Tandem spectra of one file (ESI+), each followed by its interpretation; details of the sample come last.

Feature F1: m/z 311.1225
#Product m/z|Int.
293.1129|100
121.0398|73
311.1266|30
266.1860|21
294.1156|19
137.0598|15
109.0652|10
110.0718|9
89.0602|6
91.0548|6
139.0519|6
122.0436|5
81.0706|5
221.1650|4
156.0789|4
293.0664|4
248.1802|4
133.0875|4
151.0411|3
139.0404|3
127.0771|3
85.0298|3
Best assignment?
Mass differences fit H2O to 293.1129. Small ions: 109.0652 C7H9O+, 91.0548 C7H7+, 89.0602 C4H9O2+. Formula: undetermined. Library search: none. Elutes at 89 s.

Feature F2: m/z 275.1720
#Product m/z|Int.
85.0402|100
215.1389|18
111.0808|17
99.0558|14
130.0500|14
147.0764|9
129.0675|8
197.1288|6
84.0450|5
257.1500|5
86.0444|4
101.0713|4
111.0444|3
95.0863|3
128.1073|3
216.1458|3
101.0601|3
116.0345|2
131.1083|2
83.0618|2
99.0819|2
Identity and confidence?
Small ions: 147.0764 C5H11N2O3+, 130.0500 C5H8NO3+, 111.0808 C7H11O+, 99.0558 C4H7N2O+, 85.0402 C3H5N2O+. Formula: undetermined. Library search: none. Elutes at 89 s.

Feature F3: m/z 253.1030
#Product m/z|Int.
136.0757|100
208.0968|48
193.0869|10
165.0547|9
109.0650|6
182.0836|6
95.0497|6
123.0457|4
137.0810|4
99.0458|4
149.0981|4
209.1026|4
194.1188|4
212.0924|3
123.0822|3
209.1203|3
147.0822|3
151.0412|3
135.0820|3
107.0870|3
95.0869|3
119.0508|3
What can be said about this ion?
Ion formula probably C11H18NaO5+. This scan alone may not settle the call. Some main peaks are unassigned, so the spectrum may be mixed. Elutes at 91 s.

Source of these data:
Species: Homo sapiens
Mass spectrometer: Q Exactive
Preparation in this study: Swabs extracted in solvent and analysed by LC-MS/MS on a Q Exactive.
Sample: area: left; material: skin swab
Dataset: MS Group 3 through 3
